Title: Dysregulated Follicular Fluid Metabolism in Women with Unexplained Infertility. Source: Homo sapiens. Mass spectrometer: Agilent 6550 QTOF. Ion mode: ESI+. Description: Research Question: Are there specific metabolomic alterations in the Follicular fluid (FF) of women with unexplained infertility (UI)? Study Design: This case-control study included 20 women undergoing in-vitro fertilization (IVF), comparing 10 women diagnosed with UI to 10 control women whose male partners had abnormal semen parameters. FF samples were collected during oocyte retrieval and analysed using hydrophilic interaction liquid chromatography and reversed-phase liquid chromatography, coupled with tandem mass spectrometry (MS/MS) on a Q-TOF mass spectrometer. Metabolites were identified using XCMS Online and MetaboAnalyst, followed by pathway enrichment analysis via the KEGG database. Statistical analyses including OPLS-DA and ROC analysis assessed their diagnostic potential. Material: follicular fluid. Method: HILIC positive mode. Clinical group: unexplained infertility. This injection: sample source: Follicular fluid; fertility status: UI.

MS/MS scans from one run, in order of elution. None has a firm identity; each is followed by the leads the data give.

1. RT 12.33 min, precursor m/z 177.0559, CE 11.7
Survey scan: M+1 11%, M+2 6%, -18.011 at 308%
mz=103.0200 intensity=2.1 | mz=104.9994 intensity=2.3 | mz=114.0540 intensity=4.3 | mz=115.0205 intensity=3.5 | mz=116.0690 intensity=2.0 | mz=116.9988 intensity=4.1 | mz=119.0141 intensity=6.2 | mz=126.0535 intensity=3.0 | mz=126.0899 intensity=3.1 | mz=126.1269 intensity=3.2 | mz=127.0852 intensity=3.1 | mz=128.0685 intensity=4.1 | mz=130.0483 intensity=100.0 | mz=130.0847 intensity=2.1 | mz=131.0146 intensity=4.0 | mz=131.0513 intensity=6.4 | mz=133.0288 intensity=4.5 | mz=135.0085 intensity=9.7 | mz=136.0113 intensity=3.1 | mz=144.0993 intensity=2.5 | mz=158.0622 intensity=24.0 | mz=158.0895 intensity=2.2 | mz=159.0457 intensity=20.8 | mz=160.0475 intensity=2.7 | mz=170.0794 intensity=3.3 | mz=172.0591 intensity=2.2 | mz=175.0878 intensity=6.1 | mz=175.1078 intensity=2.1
Reads as iron adduct ion (FeC6H17O2+).

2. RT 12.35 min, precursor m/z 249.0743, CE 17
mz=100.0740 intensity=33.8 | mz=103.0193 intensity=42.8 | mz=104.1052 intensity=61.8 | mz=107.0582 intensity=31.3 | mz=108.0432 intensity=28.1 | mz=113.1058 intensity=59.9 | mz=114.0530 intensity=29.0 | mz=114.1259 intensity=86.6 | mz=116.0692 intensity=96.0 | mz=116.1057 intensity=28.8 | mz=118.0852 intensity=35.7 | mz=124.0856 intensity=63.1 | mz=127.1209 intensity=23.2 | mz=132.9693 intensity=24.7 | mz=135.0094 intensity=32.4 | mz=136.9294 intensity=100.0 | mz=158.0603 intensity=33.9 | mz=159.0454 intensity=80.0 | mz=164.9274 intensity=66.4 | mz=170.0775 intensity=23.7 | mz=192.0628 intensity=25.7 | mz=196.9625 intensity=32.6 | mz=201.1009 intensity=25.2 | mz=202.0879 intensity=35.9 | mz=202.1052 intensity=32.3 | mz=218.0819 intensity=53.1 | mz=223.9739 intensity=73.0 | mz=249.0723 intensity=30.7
Small ions: 124.0856 C6H10N3+, 118.0852 C5H12NO2+, 116.0692 C5H10NO2+, 113.1058 C6H13N2+, 104.1052 C5H14NO+. Often a marker: 104.1052 (choline); isomers are possible.

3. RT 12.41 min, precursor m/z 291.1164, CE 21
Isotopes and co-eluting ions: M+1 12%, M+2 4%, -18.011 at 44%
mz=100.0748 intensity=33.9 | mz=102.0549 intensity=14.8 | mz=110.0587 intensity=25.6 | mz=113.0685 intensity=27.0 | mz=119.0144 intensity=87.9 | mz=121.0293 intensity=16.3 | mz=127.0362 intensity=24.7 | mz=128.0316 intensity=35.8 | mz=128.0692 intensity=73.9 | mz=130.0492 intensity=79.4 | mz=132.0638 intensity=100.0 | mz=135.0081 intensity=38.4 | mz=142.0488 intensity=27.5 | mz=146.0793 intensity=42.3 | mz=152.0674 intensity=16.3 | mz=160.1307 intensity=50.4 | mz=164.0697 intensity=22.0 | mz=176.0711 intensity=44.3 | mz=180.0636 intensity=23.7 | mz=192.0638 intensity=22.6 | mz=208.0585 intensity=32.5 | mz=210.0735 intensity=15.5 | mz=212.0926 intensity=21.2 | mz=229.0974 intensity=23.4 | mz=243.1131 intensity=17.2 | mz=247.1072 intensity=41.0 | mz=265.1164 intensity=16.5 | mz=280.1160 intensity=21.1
Ion formula C11H19N2O7+; adduct and structure open. Another ion of the same compound would help confirm this.

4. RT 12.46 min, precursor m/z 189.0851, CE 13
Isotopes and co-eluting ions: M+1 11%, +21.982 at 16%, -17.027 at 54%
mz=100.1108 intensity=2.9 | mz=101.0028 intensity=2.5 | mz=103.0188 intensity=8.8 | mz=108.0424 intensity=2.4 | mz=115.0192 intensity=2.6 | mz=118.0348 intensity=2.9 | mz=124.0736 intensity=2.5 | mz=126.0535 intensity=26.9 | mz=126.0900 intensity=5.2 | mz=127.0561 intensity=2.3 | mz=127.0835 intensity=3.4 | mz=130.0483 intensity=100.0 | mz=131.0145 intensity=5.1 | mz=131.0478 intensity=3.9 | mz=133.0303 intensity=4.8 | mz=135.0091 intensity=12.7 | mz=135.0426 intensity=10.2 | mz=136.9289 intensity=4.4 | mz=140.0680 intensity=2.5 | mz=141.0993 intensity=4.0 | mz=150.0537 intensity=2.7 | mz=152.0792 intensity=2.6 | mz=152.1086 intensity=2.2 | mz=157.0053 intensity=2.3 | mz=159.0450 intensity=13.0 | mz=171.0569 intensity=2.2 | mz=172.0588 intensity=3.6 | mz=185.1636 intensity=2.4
C7H13N2O4+; most likely C7H12N2O4 as [M+H]+. No structure assigned. Class: Carboxylic acids and derivatives.
Peak assignments: 130.0483 = C5H8NO3+ (C2H5NO lost) | 126.0535 = C6H8NO2+ (CH5NO2 lost)
Ranked candidates for C7H12N2O4 [M+H]+: Aceglutamide, CC(=O)NC(CCC(N)=O)C(=O)O, p=0.25 | something else, p=0.75

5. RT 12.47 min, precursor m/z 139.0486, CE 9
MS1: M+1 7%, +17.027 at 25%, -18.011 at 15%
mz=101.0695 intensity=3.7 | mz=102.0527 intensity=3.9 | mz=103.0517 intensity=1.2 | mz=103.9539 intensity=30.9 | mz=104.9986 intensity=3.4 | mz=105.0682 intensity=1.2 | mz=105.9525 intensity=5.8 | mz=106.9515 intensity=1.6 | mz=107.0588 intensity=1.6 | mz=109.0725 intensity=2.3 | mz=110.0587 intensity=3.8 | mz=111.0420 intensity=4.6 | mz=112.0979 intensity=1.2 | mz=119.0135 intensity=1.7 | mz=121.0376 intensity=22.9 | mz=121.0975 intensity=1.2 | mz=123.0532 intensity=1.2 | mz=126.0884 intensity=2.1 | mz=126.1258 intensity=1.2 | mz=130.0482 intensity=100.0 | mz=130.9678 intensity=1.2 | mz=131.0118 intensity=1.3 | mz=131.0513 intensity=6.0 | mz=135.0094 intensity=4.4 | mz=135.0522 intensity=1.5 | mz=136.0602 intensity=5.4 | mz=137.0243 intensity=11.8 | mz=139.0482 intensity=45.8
Mass differences fit H2O to 121.0376.

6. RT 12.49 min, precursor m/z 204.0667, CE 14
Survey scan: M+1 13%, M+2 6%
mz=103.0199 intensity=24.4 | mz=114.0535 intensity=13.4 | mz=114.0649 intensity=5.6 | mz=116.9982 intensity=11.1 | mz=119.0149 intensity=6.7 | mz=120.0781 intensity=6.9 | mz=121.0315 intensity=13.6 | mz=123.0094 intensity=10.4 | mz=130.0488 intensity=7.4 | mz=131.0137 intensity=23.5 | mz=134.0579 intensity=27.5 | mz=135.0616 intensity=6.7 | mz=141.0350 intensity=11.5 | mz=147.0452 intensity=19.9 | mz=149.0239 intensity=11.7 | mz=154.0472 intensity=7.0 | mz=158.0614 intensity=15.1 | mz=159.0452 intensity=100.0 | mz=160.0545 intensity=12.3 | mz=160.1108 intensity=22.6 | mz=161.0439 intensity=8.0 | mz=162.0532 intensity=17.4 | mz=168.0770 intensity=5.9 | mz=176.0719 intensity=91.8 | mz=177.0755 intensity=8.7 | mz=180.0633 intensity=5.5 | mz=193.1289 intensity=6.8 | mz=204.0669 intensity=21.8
Mass differences fit CO to 176.0719, CH3NO to 159.0452, CH2O2 to 158.0614. Candidate ion formulas, none certain: C8H14NO3S+ 0.70. Under C8H14NO3S+: peaks explained: 176.0719 C7H14NO2S+, 159.0452 C7H11O2S+, 158.0614 C7H12NOS+, 141.0350 C7H9OS+, 130.0488 C5H8NO3+, 123.0094 C3H7O3S+, 121.0315 C4H9O2S+, 119.0149 C4H7O2S+, 114.0535 C5H8NO2+, 103.0199 C4H7OS+.

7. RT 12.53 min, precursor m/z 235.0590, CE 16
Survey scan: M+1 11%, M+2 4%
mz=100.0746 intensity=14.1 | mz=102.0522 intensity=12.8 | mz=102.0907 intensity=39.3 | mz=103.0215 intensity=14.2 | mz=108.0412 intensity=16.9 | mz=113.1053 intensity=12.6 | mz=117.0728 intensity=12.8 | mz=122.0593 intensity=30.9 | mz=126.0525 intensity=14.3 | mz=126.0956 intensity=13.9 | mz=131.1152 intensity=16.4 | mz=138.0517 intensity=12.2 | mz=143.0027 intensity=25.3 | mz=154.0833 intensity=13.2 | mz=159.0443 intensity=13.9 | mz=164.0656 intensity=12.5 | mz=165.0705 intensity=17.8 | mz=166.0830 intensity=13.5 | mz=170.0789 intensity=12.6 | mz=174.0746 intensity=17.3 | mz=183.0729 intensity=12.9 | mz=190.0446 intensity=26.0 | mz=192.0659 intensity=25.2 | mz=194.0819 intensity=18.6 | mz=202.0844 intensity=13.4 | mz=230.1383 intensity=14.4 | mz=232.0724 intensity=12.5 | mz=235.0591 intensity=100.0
Small ions: 102.0907 C5H12NO+.

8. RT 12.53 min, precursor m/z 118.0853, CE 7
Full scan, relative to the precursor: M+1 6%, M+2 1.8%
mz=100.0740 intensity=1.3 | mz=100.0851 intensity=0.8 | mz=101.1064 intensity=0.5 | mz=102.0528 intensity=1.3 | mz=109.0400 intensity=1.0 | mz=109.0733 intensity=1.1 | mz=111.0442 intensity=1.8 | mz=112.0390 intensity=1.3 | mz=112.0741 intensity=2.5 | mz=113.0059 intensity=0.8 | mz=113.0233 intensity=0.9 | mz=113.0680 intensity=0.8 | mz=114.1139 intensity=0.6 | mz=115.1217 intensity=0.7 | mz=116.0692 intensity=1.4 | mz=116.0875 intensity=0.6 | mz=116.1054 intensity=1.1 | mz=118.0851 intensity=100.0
Ion formula probably C5H12NO2+.

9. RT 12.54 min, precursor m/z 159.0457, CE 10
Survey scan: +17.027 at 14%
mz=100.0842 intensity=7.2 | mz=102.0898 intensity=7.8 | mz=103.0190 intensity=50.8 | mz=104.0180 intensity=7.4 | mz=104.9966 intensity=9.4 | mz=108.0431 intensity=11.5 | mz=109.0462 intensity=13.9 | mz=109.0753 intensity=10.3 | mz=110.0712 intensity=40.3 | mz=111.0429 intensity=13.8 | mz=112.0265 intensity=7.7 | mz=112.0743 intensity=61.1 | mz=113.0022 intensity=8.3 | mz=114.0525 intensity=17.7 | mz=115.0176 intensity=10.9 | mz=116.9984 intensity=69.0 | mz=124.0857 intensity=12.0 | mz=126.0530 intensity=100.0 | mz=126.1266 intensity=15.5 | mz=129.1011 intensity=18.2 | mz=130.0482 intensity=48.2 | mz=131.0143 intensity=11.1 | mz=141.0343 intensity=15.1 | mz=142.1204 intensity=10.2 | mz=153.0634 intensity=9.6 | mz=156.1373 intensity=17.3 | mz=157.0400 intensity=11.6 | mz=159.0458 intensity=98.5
Mass differences fit H2O to 141.0343, C2H4 to 131.0143, C3H6 to 116.9984, CH4S to 111.0429.

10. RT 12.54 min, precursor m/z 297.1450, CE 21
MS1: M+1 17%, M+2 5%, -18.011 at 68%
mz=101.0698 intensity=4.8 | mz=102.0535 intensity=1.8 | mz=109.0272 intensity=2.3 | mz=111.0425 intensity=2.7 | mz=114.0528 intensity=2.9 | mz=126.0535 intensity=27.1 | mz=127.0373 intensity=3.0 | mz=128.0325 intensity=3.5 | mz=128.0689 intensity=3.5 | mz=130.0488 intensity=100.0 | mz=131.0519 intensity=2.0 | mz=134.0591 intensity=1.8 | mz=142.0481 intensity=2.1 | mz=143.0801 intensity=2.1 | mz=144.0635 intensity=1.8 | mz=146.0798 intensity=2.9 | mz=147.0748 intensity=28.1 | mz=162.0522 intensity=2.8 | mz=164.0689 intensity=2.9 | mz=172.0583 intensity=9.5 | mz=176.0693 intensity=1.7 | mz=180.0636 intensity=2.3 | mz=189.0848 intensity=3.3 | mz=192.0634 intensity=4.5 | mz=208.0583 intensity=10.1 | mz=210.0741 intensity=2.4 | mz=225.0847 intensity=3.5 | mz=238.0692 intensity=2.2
Small ions: 147.0748 C5H11N2O3+, 130.0488 C5H8NO3+.

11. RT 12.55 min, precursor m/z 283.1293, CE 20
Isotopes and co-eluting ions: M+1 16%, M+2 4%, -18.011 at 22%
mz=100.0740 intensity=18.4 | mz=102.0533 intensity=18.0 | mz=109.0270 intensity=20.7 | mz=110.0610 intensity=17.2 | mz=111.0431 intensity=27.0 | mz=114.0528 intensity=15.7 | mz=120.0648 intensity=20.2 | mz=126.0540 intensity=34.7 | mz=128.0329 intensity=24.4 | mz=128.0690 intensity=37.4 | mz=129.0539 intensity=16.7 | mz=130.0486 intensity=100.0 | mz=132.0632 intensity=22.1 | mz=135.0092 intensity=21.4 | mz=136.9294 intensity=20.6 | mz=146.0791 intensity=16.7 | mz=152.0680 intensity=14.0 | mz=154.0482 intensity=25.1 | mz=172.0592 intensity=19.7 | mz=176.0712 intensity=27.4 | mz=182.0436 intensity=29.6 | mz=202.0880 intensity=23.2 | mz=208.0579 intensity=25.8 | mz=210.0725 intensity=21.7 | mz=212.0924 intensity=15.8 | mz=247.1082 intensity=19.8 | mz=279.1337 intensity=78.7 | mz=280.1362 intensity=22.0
C10H23N2O5S+; most likely C10H22N2O5S as [M+H]+. No structure assigned. A better scan would help confirm this.
Peak assignments: 247.1082 = C10H19N2O3S+ (2 H2O lost) | 212.0924 = C7H18NO4S+ (C3H5NO lost) | 202.0880 = C9H16NO2S+ (CH7NO3 lost) | 172.0592 = C7H10NO4+ | 154.0482 = C7H8NO3+ | 146.0791 = C6H12NO3+ | 130.0486 = C5H8NO3+ | 129.0539 = C6H9O3+ | 128.0690 = C6H10NO2+ | 128.0329 = C5H6NO3+ | 126.0540 = C6H8NO2+ | 120.0648 = C4H10NO3+ | 111.0431 = C6H7O2+ | 109.0270 = C6H5O2+ | 102.0533 = C4H8NO2+ | 100.0740 = C5H10NO+

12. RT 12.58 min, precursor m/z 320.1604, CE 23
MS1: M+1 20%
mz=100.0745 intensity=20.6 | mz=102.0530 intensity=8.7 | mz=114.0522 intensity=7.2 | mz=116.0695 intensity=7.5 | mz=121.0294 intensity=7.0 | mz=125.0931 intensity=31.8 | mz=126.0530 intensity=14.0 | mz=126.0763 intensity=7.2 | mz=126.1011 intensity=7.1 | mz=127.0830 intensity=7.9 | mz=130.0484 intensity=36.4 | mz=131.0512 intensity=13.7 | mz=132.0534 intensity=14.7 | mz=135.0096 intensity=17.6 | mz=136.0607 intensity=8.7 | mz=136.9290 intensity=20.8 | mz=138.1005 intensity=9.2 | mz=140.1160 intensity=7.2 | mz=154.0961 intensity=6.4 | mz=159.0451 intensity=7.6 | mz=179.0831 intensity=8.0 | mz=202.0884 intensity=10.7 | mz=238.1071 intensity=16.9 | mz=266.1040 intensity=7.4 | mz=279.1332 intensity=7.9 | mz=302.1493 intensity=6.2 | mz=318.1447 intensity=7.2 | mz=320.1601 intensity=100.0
Mass differences fit H2O to 302.1493. Small ions: 138.1005 C7H12N3+, 130.0484 C5H8NO3+, 126.1011 C6H12N3+, 116.0695 C5H10NO2+.

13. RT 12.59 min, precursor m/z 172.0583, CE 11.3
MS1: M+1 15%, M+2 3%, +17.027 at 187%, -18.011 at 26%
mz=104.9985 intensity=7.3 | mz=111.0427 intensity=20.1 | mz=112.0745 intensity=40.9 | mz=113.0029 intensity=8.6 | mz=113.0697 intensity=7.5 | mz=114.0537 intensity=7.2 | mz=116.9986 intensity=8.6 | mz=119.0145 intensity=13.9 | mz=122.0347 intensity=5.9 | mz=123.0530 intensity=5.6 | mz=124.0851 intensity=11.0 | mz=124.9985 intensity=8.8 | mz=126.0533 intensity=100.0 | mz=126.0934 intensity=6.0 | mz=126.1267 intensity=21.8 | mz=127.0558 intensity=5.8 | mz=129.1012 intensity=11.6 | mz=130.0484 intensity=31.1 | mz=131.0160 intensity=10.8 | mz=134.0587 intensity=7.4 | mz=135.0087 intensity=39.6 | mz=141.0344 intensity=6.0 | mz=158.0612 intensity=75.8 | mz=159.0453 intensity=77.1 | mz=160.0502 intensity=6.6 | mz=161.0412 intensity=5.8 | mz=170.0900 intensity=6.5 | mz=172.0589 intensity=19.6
Ion formula probably C7H10NO4+. Another ion of the same compound would help confirm this. Much of the strong signal is not assigned to this ion.

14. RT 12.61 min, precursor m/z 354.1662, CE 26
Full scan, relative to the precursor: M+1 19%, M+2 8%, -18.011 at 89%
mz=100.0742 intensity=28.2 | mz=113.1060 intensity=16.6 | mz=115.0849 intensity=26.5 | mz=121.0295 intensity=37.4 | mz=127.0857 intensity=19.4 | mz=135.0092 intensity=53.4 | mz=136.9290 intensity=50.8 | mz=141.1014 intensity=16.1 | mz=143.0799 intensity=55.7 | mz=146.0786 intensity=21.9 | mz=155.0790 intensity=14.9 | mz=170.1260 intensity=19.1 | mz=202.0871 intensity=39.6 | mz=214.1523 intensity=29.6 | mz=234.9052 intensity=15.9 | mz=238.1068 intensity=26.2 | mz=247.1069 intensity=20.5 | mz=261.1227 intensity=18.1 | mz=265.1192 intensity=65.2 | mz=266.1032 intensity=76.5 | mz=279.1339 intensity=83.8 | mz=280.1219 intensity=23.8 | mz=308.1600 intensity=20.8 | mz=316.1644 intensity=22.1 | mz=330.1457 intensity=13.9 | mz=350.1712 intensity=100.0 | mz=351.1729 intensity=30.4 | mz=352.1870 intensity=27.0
Mass differences fit CH2O2 to 308.1600, C2H5NO2 to 279.1339. Small ions: 143.0799 C6H11N2O2+, 141.1014 C7H13N2O+, 127.0857 C6H11N2O+, 115.0849 C5H11N2O+, 113.1060 C6H13N2+.

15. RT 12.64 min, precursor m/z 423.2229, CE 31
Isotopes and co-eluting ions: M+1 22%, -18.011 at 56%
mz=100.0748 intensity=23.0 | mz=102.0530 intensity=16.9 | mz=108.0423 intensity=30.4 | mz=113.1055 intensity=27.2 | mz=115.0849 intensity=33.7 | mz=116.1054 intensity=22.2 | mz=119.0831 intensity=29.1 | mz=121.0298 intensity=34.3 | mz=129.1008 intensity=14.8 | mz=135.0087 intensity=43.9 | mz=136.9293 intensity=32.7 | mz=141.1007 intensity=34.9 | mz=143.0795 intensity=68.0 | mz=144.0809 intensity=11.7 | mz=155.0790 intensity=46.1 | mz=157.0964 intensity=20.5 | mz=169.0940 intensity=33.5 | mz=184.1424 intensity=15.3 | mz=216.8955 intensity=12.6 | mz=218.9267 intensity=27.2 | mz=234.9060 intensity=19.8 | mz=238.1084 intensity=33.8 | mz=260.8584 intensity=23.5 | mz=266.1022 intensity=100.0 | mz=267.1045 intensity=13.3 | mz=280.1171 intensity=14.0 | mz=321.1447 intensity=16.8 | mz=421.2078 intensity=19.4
Small ions: 143.0795 C6H11N2O2+, 115.0849 C5H11N2O+, 113.1055 C6H13N2+.
